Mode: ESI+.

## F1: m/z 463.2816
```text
57.0340, 19% "C3H5O+"
57.0704, 21% "C4H9+"
67.0546, 9% "C5H7+"
69.0702, 10% "C5H9+"
71.0858, 15% "C5H11+"
81.0700, 19% "C6H9+"
83.0857, 15% "C6H11+"
85.1013, 9% "C6H13+"
95.0855, 27% "C7H11+"
97.1012, 15% "C7H13+"
98.9842, 38% "H4O4P+"
109.1012, 17% "C8H13+"
136.9998, 74% "C3H6O4P+"
155.0104, 100% "C3H8O5P+"
193.0260, 14% "C6H10O5P+"
211.0366, 13% "C6H12O6P+"
327.2893, 63% "C20H39O3+"
463.2815, 43% "C23H44O7P+ precursor"
```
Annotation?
Ion formula probably C23H44O7P+. This ion alone may not settle the call. Eluted at 5.6 min.

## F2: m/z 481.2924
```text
57.0704, 15% "C4H9+"
69.0702, 12% "C5H9+"
71.0858, 13% "C5H11+"
81.0701, 21% "C6H9+"
83.0857, 15% "C6H11+"
95.0855, 30% "C7H11+"
97.1012, 13% "C7H13+"
98.9842, 16% "H4O4P+"
109.1012, 22% "C8H13+"
123.1169, 12% "C9H15+"
149.1323, 17% "C11H17+"
153.0546, 38% "C8H9O3+"
155.0103, 53% "C3H8O5P+"
163.1481, 48% "C12H19+"
191.1793, 14% "C14H23+"
193.0858, 11% "C11H13O3+"
327.2893, 100% "C20H39O3+"
463.2812, 10% "C23H44O7P+ loss of H2O"
```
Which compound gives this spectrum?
Ion formula probably C23H46O8P+. Eluted at 5.6 min.

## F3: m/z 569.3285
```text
69.0702, 6% "C5H9+"
81.0700, 7% "C6H9+"
93.0700, 7% "C7H9+"
95.0854, 23% "C7H11+"
107.0855, 15% "C8H11+"
109.1011, 12% "C8H13+"
119.0855, 100% "C9H11+"
121.1013, 20%
123.1169, 7% "C9H15+"
135.0802, 5% "C9H11O+"
135.1169, 11%
147.0807, 8% "C10H11O+"
149.1326, 12% "C11H17+"
163.1485, 22% "C12H19+"
171.1162, 4% "C13H15+"
191.1797, 18% "C14H23+"
192.0651, 6%
489.3256, 4%
```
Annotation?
Ion formula probably C28H50NaO10+. This spectrum alone may not be enough to confirm it. Eluted at 5.6 min.

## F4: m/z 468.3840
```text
81.0700, 8% "C6H9+"
95.0855, 17% "C7H11+"
107.0855, 6% "C8H11+"
109.1011, 14% "C8H13+"
121.1011, 10%
123.0440, 21% "C7H7O2+"
123.1167, 6% "C9H15+"
135.1167, 13%
137.1323, 7% "C10H17+"
149.0597, 4% "C9H9O2+"
149.1324, 10% "C11H17+"
163.0754, 12% "C10H11O2+"
163.1481, 9% "C12H19+"
190.1713, 7%
191.1793, 100% "C14H23+"
192.1827, 60%
215.1794, 6% "C16H23+"
450.3468, 5%
```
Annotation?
Ion formula probably C31H50NO2+. This ion alone may not settle the call. Eluted at 5.6 min.

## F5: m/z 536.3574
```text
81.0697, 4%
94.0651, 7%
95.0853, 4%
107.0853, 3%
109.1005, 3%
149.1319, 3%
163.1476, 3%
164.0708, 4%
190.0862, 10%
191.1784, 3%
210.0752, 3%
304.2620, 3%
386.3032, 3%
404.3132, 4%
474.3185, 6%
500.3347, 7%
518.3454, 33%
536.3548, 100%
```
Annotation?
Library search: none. Tentative formulas, best first: C28H51NNaO7+, score 0.26. Mass differences fit H2O to 518.3454, 2 H2O to 500.3347. By mass alone: 163.1476 C12H19+, 149.1319 C11H17+, 107.0853 C8H11+, 95.0853 C7H11+, 94.0651 C6H8N+, 81.0697 C6H9+. Eluted at 5.6 min.

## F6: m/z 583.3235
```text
57.0704, 20% "C4H9+"
67.0546, 5% "C5H7+"
69.0702, 5% "C5H9+"
71.0858, 17% "C5H11+"
81.0700, 9% "C6H9+"
83.0855, 7% "C6H11+"
85.1013, 11% "C6H13+"
95.0855, 19% "C7H11+"
97.1012, 8% "C7H13+"
98.9841, 29% "H4O4P+"
109.0284, 4% "C6H5O2+"
109.1010, 11% "C8H13+"
111.1171, 5% "C8H15+"
123.1165, 7% "C9H15+"
155.0103, 100% "C3H8O5P+"
267.2682, 4% "C18H35O+"
317.0632, 5% "C9H18O10P+"
341.3049, 62% "C21H41O3+"
```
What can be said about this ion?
Probably LPI 18:0, C27H53O12P, as [M+H-H2O]+. Eluted at 5.7 min.

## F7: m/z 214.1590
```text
171.1042, 11% "C12H13N+•"
186.1277, 99% "C13H16N+ loss of C2H4"
214.1590, 100% "C15H20N+ precursor"
```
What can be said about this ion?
Likely formula C15H19N ([M+H]+, ion C15H20N+). Eluted at 5.7 min.

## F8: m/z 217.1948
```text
81.0700, 19% "C6H9+"
95.0855, 46% "C7H11+"
105.0699, 13% "C8H9+"
107.0855, 28% "C8H11+"
109.1012, 35% "C8H13+"
119.0856, 16% "C9H11+ loss of C7H14"
121.1011, 25%
123.0440, 86%
123.1168, 15% "C9H15+ loss of C7H10"
133.1011, 13% "C10H13+ loss of C6H12"
135.1168, 15%
137.0597, 14%
147.0440, 13%
147.1167, 23% "C11H15+ loss of C5H10"
161.0597, 59%
161.1324, 38% "C12H17+ loss of C4H8"
175.0754, 23%
217.1964, 100% "C16H25+ precursor"
```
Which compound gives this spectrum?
Ion formula probably C16H25+. Eluted at 5.7 min.

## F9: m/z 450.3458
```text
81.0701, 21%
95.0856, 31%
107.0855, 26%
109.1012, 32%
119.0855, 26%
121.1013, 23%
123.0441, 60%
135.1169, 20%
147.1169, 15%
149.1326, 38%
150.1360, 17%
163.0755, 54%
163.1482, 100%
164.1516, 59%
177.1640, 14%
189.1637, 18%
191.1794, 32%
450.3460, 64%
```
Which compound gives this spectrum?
Ion formula probably C31H45O2+. What was isolated is the M+1 isotope of that ion. Eluted at 5.7 min.

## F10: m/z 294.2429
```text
67.0546, 2% "C5H7+"
69.0701, 1% "C5H9+"
81.0701, 3% "C6H9+"
84.0809, 8% "C5H10N+"
93.0699, 2% "C7H9+"
95.0856, 3% "C7H11+"
98.0965, 2% "C6H12N+"
107.0856, 2% "C8H11+"
109.1014, 3% "C8H13+"
112.1121, 1% "C7H14N+"
121.1014, 2%
123.1168, 2% "C9H15+"
124.1120, 1% "C8H14N+"
135.1171, 1%
234.2218, 9% "C16H28N+ loss of C2H4O2"
252.2324, 4% "C16H30NO+ loss of C2H2O"
276.2685, 13%
294.2429, 100% "C18H32NO2+ precursor"
```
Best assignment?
Ion formula probably C18H32NO2+. Eluted at 5.7 min.

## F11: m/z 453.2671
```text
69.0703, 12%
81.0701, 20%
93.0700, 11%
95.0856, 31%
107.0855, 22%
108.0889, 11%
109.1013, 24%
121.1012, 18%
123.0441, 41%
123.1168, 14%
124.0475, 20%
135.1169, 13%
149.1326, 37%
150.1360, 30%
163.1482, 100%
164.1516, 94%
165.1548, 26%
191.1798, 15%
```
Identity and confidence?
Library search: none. No formula scored well. By mass alone: 163.1482 C12H19+, 149.1326 C11H17+, 123.1168 C9H15+, 123.0441 C7H7O2+, 109.1013 C8H13+, 107.0855 C8H11+, 95.0856 C7H11+, 93.0700 C7H9+, 81.0701 C6H9+, 69.0703 C5H9+. Eluted at 5.7 min.

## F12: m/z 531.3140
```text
69.0702, 8% "C5H9+"
81.0701, 13% "C6H9+"
83.0857, 4% "C6H11+"
93.0699, 7% "C7H9+"
95.0855, 18% "C7H11+"
107.0855, 20% "C8H11+"
109.1012, 17% "C8H13+"
121.1012, 14%
123.0441, 14% "C7H7O2+"
123.1168, 9% "C9H15+"
135.1169, 11%
149.1326, 40% "C11H17+"
163.0757, 5% "C10H11O2+"
163.1482, 100% "C12H19+"
177.1639, 8% "C13H21+"
191.1794, 10% "C14H23+"
203.0016, 6% "C7H7O5S+"
451.3567, 9% "C31H47O2+ loss of SO3"
```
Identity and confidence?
Ion formula probably C31H47O5S+. Class: Prenol lipids. Eluted at 5.7 min.

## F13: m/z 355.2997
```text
57.0704, 38% "C4H9+"
67.0546, 21% "C5H7+"
69.0702, 26% "C5H9+"
71.0858, 28% "C5H11+"
81.0700, 51% "C6H9+"
83.0856, 22% "C6H11+"
95.0855, 86% "C7H11+"
107.0855, 44% "C8H11+"
109.1011, 96% "C8H13+"
121.0647, 30% "C8H9O+"
121.1011, 50%
123.0440, 100%
123.1167, 31% "C9H15+"
135.0804, 32% "C9H11O+"
135.1167, 23%
149.1325, 36% "C11H17+"
163.1481, 52% "C12H19+"
177.1635, 19% "C13H21+"
```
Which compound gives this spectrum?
Composition C25H39O+; not identified further. Class: Prenol lipids. Eluted at 5.8 min.
Structure candidates for C25H40O2 [M+H-H2O]+, most likely first: 0.13 CC1(C)CCCC2(C)C1CCC1(C)C(CCc3ccoc3)C(CO)CCC12; 0.06 3,7,11,15,19-pentamethylicosa-2,6,10,14,18-pentaenoic acid, CC(C)=CCCC(C)=CCCC(C)=CCCC(C)=CCCC(C)=CC(=O)O; 0.04 CC1=CCCC2C1(C)CCC(C)C2(C)CCC(CO)CCCc1ccoc1; 0.03 CC(=CCCC(CO)CCCc1ccoc1)CCC1C(C)=CCCC1(C)C; 0.74 none of these

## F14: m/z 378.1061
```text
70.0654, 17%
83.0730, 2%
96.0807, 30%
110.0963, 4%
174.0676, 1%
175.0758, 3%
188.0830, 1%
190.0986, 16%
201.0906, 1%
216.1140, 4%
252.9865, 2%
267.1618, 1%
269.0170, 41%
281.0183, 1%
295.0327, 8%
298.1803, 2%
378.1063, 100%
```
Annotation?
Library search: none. Tentative formulas, best first: C19H25BrNO2+, score 0.39; C20H19ClF2NO2+, score 0.28; C13H21N3O8P+, score 0.26. By mass alone: 110.0963 C7H12N+, 96.0807 C6H10N+, 70.0654 C4H8N+. Commonly read as 70.0654 (proline immonium), though other structures fit. Eluted at 5.8 min.

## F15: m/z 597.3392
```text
57.0704, 10% "C4H9+"
67.0545, 6% "C5H7+"
69.0702, 8% "C5H9+"
71.0859, 10% "C5H11+"
81.0336, 4% "C5H5O+"
81.0701, 15% "C6H9+"
83.0857, 12% "C6H11+"
85.1012, 5% "C6H13+"
95.0855, 19% "C7H11+"
97.1012, 15% "C7H13+"
98.9842, 27% "H4O4P+"
109.0285, 6% "C6H5O2+"
109.1011, 15% "C8H13+"
111.1167, 8% "C8H15+"
123.1167, 9% "C9H15+"
155.0104, 100% "C3H8O5P+"
317.0637, 7% "C9H18O10P+"
355.3207, 71% "C22H43O3+"
```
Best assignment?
Tentatively the lipid LPI 19:0 (C28H55O12P, [M+H-H2O]+). Eluted at 5.8 min.

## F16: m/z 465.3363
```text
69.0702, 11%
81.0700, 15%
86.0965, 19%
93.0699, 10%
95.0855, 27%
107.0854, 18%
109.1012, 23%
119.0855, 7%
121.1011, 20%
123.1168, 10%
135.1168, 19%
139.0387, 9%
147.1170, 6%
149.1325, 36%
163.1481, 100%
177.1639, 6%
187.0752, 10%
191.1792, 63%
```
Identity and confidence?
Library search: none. No formula scored well. By mass alone: 163.1481 C12H19+, 149.1325 C11H17+, 147.1170 C11H15+, 139.0387 C7H7O3+, 123.1168 C9H15+, 119.0855 C9H11+, 109.1012 C8H13+, 107.0854 C8H11+, 95.0855 C7H11+, 93.0699 C7H9+, 86.0965 C5H12N+, 81.0700 C6H9+, 69.0702 C5H9+. Commonly read as 86.0965 (leucine or isoleucine immonium), though other structures fit. Eluted at 5.9 min.

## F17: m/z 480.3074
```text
72.0810, 22% "C4H10N+"
95.0855, 15% "C7H11+"
107.0854, 10% "C8H11+"
109.1012, 15% "C8H13+"
119.0855, 16% "C9H11+"
121.1011, 12%
135.1166, 11%
149.1325, 15% "C11H17+"
153.0546, 100% "C8H9O3+"
154.0578, 15%
163.1481, 24% "C12H19+"
164.1515, 10%
175.1482, 11% "C13H19+"
189.1637, 9% "C14H21+"
191.0700, 10% "C11H11O3+"
191.1793, 21% "C14H23+"
193.0859, 11% "C11H13O3+"
311.2577, 8% "C19H35O3+"
```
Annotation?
Likely formula C23H46NO7P ([M+H]+, ion C23H47NO7P+). A better scan would help confirm this. Eluted at 6.0 min.
Structure candidates for C23H46NO7P [M+H]+, most likely first: 0.08 CCCCCCCC=CCCCCCCCC(=O)OCC(O)COP(=O)(O)OCCNC (in silico); 0.92 none of these

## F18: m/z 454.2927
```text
57.0703, 3%
58.0656, 100% "C3H8N+"
69.0702, 3%
76.0758, 6% "C3H10NO+"
81.0700, 7% "C6H9+"
95.0855, 12% "C7H11+"
96.0888, 5%
109.1012, 7% "C8H13+"
110.1043, 3%
123.1168, 6% "C9H15+"
124.1199, 3%
135.1166, 3%
150.1356, 3%
163.1480, 5% "C12H19+"
164.1512, 8%
165.1547, 3%
299.2579, 36% "C18H35O3+"
356.3022, 3%
```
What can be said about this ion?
Probably LPE 16:0, C21H44NO7P, as [M+H]+. A better scan would help confirm this. Eluted at 6.0 min.

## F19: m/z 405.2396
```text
55.0547, 6% "C4H7+"
67.0546, 8% "C5H7+"
69.0702, 18% "C5H9+"
81.0700, 21% "C6H9+"
83.0857, 15% "C6H11+"
93.0700, 6% "C7H9+"
95.0855, 22% "C7H11+"
97.1012, 10% "C7H13+"
98.9841, 31% "H4O4P+"
107.0855, 6% "C8H11+"
109.1012, 10% "C8H13+"
121.1012, 13%
123.1165, 6% "C9H15+"
135.1167, 12%
149.1327, 7% "C11H17+"
155.0103, 100% "C3H8O5P+"
233.2263, 8% "C17H29+"
251.2372, 16% "C17H31O+"
```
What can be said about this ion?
Ion formula probably C20H38O6P+. Eluted at 6.0 min.

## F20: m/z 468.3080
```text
72.0810, 20% "C4H10N+"
81.0700, 8% "C6H9+"
95.0855, 20% "C7H11+"
104.1069, 56% "C5H14NO+"
109.1012, 15% "C8H13+"
121.1011, 12%
123.0440, 27% "C7H7O2+"
123.1167, 8% "C9H15+"
135.1167, 12%
149.1324, 11% "C11H17+"
163.0752, 14% "C10H11O2+"
163.1481, 10% "C12H19+"
175.1480, 9% "C13H19+"
184.0732, 8% "C5H15NO4P+"
190.1714, 16%
191.1792, 100% "C14H23+"
192.1827, 35%
215.1794, 12% "C16H23+"
```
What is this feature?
Ion formula probably C22H47NO7P+. A better scan would help confirm this. Eluted at 6.0 min.

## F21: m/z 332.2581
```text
60.0448, 34% "C2H6NO+"
67.0545, 5% "C5H7+"
69.0702, 4% "C5H9+"
70.0655, 6% "C4H8N+"
81.0700, 10% "C6H9+"
83.0857, 4% "C6H11+"
93.0699, 5% "C7H9+"
95.0856, 11% "C7H11+"
107.0855, 4% "C8H11+"
109.1011, 7% "C8H13+"
121.1010, 6%
135.1167, 3%
256.2637, 3%
272.2374, 16% "C19H30N+ loss of C2H4O2"
282.2793, 11%
290.2476, 8% "C19H32NO+ loss of C2H2O"
300.2895, 29%
332.2582, 100% "C21H34NO2+ precursor"
```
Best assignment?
Ion formula probably C21H34NO2+. This ion alone may not settle the call. Eluted at 6.0 min.

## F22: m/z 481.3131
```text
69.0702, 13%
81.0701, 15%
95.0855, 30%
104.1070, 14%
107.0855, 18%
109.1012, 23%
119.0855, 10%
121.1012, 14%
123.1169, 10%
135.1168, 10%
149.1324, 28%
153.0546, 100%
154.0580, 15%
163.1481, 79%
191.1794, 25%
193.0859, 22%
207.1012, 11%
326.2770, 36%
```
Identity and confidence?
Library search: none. No formula scored well. By mass alone: 163.1481 C12H19+, 153.0546 C8H9O3+, 149.1324 C11H17+, 123.1169 C9H15+, 119.0855 C9H11+, 109.1012 C8H13+, 107.0855 C8H11+, 104.1070 C5H14NO+, 95.0855 C7H11+, 81.0701 C6H9+, 69.0702 C5H9+. Eluted at 6.0 min.

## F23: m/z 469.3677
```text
81.0700, 18% "C6H9+"
95.0856, 31% "C7H11+"
104.1070, 84%
105.1103, 20%
107.0855, 16% "C8H11+"
109.1012, 30% "C8H13+"
121.1012, 20%
123.0439, 57% "C7H7O2+"
123.1167, 23% "C9H15+"
135.1166, 23%
149.0599, 15% "C9H9O2+"
149.1326, 45% "C11H17+"
163.0754, 38% "C10H11O2+"
163.1482, 87% "C12H19+"
177.0910, 15% "C11H13O2+"
191.1793, 100% "C14H23+"
192.1830, 20%
451.3559, 37% "C31H47O2+ loss of H2O"
```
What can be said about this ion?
Likely formula C31H48O3 ([M+H]+, ion C31H49O3+). Class: Prenol lipids. Eluted at 6.1 min.
Structure candidates for C31H48O3 [M+H]+, most likely first: 0.21 CC(=CCc1cc(O)ccc1O)CCCC(C)C(O)CC1C(C)=CCC2C(C)(C)CCCC12C; 0.06 CC(C)=CCCC(C)=CCCC(C)=CCCC(C)=CCCC(C)(O)CCc1cccc(O)c1O; 0.04 CC(C)=CCCC(C)=CCCC(C)=CCCC(C)=CCCC(C)(O)CCc1ccc(O)c(O)c1; 0.69 none of these

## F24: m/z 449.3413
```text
69.0702, 8% "C5H9+"
81.0700, 14% "C6H9+"
93.0699, 7% "C7H9+"
95.0855, 19% "C7H11+"
107.0855, 17% "C8H11+"
109.1012, 18% "C8H13+"
121.1011, 14%
123.0440, 37% "C7H7O2+"
123.1168, 10% "C9H15+"
135.1168, 11%
149.1325, 36% "C11H17+"
161.1325, 7% "C12H17+"
163.0753, 12% "C10H11O2+"
163.1481, 100% "C12H19+"
177.1638, 9% "C13H21+"
191.1791, 11% "C14H23+"
203.1793, 6% "C15H23+"
449.3412, 28% "C31H45O2+ precursor"
```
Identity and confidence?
Ion formula probably C31H45O2+. Class: Prenol lipids. Eluted at 6.1 min.

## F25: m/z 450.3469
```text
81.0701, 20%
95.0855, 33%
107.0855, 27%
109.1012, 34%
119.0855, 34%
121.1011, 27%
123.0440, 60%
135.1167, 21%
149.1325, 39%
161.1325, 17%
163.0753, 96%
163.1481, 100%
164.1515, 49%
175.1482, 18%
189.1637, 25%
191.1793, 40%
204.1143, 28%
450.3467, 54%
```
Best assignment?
Ion formula probably C31H45O2+. What was isolated is the M+1 isotope of that ion. Eluted at 6.1 min.

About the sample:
Source given for the study: environmental samples
MS platform: Q Exactive
Study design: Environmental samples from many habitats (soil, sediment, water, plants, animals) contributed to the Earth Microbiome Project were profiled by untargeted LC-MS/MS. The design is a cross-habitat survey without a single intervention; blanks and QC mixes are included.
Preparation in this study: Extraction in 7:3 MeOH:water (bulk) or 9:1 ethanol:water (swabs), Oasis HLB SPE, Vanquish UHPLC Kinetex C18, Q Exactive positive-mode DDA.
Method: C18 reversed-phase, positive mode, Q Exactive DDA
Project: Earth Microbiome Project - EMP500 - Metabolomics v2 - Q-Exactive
